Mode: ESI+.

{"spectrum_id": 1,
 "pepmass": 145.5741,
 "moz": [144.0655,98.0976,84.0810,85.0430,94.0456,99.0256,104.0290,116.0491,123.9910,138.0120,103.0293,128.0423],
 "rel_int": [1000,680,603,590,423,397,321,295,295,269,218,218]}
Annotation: Unassigned. Retention 1.5 min.

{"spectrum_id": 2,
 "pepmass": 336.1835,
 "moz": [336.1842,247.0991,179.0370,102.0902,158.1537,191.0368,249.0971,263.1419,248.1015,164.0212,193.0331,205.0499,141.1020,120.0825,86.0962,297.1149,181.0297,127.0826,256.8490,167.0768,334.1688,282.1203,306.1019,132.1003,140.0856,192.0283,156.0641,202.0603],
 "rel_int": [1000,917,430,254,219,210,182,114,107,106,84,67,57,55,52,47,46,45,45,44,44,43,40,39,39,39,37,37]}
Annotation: [M+H]+ of C18H26ClN3O; best candidate, uncertain: Hydroxychloroquine, CCN(CCO)CCCC(C)Nc1ccnc2cc(Cl)ccc12. (p = 0.58). Retention 2.3 min.
Fragment ions: m/z 336.1842 precursor; m/z 263.1419 C16H22ClN+•; m/z 247.0991 C14H16ClN2+ loss of C4H11NO; m/z 191.0368 C10H8ClN2+ loss of C8H19NO; m/z 179.0370 C9H8ClN2+ loss of C9H19NO; m/z 158.1537 C9H20NO+ loss of C9H7ClN2; m/z 141.1020 C7H13N2O+ loss of C11H14ClN; m/z 102.0902 C5H12NO+; m/z 86.0962 C5H12N+
Structure candidates for C18H26ClN3O [M+H]+, most likely first: Hydroxychloroquine, CCN(CCO)CCCC(C)Nc1ccnc2cc(Cl)ccc12 (0.58); CCN(CCO)CCCC(C)Nc1ccnc2ccc(Cl)cc12 (0.04); something else (0.38)

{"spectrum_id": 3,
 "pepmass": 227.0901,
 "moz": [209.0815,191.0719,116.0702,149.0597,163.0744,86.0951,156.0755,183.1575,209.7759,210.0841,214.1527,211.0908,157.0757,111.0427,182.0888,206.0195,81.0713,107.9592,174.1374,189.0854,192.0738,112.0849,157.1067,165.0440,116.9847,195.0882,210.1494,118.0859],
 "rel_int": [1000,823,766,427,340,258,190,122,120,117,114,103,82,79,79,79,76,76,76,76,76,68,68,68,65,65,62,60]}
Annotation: Mass differences fit CH2O2 + H2O to 163.0744. Small ions: 157.0757 C10H9N2+, 118.0859 C5H12NO2+, 116.0702 C5H10NO2+. Retention 0.9 min.

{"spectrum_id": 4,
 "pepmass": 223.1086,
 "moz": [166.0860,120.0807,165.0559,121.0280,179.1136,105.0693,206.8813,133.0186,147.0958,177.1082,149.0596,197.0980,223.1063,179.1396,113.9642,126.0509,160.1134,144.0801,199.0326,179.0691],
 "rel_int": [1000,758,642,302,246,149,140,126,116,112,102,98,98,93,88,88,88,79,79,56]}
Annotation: Likely Glycyl-phenylalanine, NCC(=O)NC(Cc1ccccc1)C(=O)O or a close isomer (C11H14N2O3, [M+H]+). A better scan would help confirm this. (p = 0.75). Retention 0.7 min.
Fragment ions: m/z 223.1063 precursor; m/z 179.0691 C10H11O3+ loss of CH4N2; m/z 166.0860 C9H12NO2+ loss of C2H3NO; m/z 149.0596 C9H9O2+ loss of C2H6N2O; m/z 144.0801 C10H10N+ loss of CH5NO3; m/z 121.0280 C7H5O2+ loss of C4H10N2O; m/z 120.0807 C8H10N+ loss of C3H5NO3; m/z 105.0693 C8H9+ loss of C3H6N2O3
Structure candidates for C11H14N2O3 [M+H]+, most likely first: Glycyl-phenylalanine, NCC(=O)NC(Cc1ccccc1)C(=O)O (0.75); something else (0.25)

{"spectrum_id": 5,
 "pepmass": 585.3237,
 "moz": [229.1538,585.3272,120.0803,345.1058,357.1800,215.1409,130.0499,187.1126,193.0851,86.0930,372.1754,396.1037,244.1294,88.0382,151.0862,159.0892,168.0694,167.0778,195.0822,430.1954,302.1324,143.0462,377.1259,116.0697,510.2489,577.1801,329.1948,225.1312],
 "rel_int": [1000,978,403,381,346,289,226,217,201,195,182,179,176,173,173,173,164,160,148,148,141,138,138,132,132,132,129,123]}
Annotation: Small ions: 151.0862 C8H11N2O+, 130.0499 C5H8NO3+, 120.0803 C8H10N+, 116.0697 C5H10NO2+. Retention 2.5 min.

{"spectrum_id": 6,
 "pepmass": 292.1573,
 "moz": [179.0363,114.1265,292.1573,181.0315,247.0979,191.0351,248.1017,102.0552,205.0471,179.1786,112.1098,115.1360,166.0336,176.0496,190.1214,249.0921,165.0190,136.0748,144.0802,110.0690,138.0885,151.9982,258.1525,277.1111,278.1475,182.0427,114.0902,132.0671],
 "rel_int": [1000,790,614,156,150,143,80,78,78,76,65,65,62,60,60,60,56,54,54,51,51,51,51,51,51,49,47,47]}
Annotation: C16H23ClN3+; most likely C16H22ClN3 as [M+H]+. No structure assigned. (p = 0.89). Retention 1.7 min.
Fragment ions: m/z 292.1573 precursor; m/z 247.0979 C14H16ClN2+ loss of C2H7N; m/z 179.0363 C9H8ClN2+ loss of C7H15N; m/z 144.0802 C10H10N+ loss of C6H13ClN2; m/z 114.1265 C7H16N+ loss of C9H7ClN2
Structure candidates for C16H22ClN3 [M+H]+, most likely first: Desethylchloroquine, CCNCCCC(C)Nc1ccnc2cc(Cl)ccc12 (0.47); CCNCCCC(C)Nc1ccnc2cccc(Cl)c12 (in silico) (0.03); something else (0.50)

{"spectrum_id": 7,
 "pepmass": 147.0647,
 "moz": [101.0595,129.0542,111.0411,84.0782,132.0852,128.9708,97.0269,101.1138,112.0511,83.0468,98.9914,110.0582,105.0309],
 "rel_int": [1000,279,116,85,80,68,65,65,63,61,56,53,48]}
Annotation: Ion formula probably C6H11O4+. Another ion of the same compound would help confirm this. (p = 0.87). Retention 0.7 min.
Fragment ions: m/z 129.0542 C6H9O3+ loss of H2O; m/z 101.0595 C5H9O2+ loss of CH2O2

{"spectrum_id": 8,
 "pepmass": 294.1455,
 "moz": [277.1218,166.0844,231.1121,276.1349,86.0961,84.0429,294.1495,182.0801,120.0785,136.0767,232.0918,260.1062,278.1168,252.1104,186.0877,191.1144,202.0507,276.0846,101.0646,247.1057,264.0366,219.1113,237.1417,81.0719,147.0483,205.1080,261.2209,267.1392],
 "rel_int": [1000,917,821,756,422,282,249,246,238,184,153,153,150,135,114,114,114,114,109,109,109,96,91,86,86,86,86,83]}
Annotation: C14H20N3O4+; most likely C14H19N3O4 as [M+H]+. No structure assigned. Retention 0.9 min.

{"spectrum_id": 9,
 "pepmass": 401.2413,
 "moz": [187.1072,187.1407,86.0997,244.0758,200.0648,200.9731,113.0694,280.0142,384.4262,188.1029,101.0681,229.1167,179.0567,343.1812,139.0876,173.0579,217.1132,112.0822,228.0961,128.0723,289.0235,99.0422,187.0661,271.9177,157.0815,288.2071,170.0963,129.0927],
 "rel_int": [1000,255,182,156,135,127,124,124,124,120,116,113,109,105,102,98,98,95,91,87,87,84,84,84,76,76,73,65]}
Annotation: Ion formula probably C18H33N4O6+. A better scan would help confirm this. Retention 1.5 min.

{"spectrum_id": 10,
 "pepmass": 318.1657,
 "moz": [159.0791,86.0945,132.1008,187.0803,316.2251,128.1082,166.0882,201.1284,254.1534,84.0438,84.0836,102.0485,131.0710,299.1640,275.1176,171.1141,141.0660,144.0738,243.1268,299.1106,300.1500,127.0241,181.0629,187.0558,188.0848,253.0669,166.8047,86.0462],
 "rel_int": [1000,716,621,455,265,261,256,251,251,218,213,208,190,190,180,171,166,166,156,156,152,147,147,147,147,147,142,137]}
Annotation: C13H24N3O6+; most likely C13H23N3O6 as [M+H]+. No structure assigned. Retention 0.7 min.

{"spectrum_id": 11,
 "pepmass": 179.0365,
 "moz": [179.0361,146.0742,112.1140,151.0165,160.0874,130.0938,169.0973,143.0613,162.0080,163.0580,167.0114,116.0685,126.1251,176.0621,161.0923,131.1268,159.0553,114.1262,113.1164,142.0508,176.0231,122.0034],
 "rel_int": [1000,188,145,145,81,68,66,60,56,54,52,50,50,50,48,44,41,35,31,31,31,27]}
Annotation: Ion formula probably C9H8ClN2+. Possibly formed in the source. Retention 1.8 min.

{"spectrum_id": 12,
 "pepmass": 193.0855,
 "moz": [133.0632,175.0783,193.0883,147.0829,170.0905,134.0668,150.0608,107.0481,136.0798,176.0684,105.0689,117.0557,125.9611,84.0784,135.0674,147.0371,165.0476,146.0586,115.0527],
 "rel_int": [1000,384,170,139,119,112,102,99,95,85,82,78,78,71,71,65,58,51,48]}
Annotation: Ion formula probably C11H13O3+. This spectrum alone may not be enough to confirm it. Much of the strong signal is not assigned to this ion. Retention 2.4 min.

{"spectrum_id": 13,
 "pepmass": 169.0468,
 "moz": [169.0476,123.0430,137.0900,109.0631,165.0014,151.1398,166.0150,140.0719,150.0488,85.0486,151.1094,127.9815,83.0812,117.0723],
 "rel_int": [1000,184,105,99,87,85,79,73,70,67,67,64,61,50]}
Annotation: Composition C6H10NaO4+; not identified further. Another ion of the same compound would help confirm this. Retention 0.7 min.

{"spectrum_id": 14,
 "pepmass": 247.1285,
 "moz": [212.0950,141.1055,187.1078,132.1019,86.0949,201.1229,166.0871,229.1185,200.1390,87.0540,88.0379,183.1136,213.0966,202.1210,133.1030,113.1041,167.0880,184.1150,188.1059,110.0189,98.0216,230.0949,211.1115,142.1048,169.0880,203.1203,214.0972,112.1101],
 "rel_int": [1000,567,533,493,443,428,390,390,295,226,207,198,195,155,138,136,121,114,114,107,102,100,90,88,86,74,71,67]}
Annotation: Composition C10H19N2O5+; not identified further. A better scan would help confirm this. Retention 0.6 min.

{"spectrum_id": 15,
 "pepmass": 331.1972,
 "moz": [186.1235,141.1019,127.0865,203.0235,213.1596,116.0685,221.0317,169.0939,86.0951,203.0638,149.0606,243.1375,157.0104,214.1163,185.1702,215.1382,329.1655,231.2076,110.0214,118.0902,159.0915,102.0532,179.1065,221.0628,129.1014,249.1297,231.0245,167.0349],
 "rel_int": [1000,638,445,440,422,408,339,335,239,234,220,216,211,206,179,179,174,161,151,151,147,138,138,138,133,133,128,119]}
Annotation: Ion formula probably C14H27N4O5+. (p = 0.52). Retention 0.7 min.
Fragment ions: m/z 215.1382 C10H19N2O3+ loss of C4H8N2O2; m/z 213.1596 C11H21N2O2+ loss of C3H6N2O3; m/z 186.1235 C8H16N3O2+ loss of C6H11NO3; m/z 179.1065 C11H15O2+ loss of C3H12N4O3; m/z 159.0915 C10H11N2+ loss of C4H16N2O5; m/z 157.0104 C4H3N3O4+•; m/z 141.1019 C7H13N2O+ loss of C7H14N2O4; m/z 129.1014 C6H13N2O+; m/z 127.0865 C6H11N2O+; m/z 86.0951 C5H12N+
Structure candidates for C14H26N4O5 [M+H]+, most likely first: Asn-Val-Val, CC(C)C(NC(=O)C(NC(=O)C(N)CC(N)=O)C(C)C)C(=O)O (0.10); Val-Asn-Val, CC(C)C(N)C(=O)NC(CC(N)=O)C(=O)NC(C(=O)O)C(C)C (0.03); something else (0.87)

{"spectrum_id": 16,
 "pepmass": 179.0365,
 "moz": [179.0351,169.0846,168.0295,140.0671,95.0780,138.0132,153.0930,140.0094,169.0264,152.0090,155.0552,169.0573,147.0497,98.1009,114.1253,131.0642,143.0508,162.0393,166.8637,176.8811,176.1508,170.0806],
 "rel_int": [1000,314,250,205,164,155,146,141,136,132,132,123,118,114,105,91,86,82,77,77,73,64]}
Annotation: Composition C9H8ClN2+; not identified further. Possibly formed in the source. Much of the strong signal is not assigned to this ion. Retention 2.3 min.

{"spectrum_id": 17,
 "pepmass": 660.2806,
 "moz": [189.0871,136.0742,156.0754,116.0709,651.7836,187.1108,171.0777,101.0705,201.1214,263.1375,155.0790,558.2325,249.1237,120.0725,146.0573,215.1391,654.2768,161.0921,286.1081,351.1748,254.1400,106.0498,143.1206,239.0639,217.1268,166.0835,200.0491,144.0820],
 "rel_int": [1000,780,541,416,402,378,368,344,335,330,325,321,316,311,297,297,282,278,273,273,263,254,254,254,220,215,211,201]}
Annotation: Candidate ion formulas, none certain: C30H39FN7O9+, score 0.87. Top candidate: [M+H]+ of C30H38FN7O9. Under C30H39FN7O9+: fragment formulas: 558.2325 C27H33FN5O7+, 263.1375 C14H19N2O3+, 249.1237 C10H18FN2O4+, 215.1391 C10H19N2O3+, 187.1108 C13H15O+, 161.0921 C6H13N2O3+, 156.0754 C6H10N3O2+, 144.0820 C7H11FNO+, 116.0709 C5H10NO2+, 106.0498 C3H8NO3+, 101.0705 C4H9N2O+. Retention 2.4 min.

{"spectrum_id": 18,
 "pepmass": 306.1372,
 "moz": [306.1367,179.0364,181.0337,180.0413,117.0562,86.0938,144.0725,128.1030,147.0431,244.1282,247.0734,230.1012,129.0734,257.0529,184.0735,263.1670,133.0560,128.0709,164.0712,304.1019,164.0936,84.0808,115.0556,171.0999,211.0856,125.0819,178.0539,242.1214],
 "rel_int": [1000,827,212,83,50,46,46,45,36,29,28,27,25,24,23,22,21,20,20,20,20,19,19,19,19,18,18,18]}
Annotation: C16H21ClN3O+; most likely C16H20ClN3O as [M+H]+. No structure assigned. (p = 0.80). Retention 2.5 min.
Fragment ions: m/z 306.1367 precursor; m/z 179.0364 C9H8ClN2+ loss of C7H13NO
Structure candidates for C16H20ClN3O [M+H]+, most likely first: CC(=O)NCCCC(C)Nc1ccnc2cc(Cl)ccc12 (0.23); something else (0.77)

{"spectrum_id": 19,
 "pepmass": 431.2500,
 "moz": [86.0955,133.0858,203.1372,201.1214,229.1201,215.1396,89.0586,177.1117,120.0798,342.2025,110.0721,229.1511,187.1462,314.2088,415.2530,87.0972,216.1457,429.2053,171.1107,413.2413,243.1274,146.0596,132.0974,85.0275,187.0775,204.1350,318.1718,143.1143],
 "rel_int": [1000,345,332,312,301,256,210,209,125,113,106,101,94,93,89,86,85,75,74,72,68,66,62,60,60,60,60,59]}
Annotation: Small ions: 133.0858 C6H13O3+, 120.0798 C8H10N+, 86.0955 C5H12N+, 85.0275 C4H5O2+. Retention 2.4 min.

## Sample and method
Sample origin: Homo sapiens
MS platform: maXis
Method: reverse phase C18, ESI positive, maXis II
Material: feces
Extract: methanol-water (1:1)
Clinical group: healthy
Study: twin study
Tags: fecal, NAFLD, twins
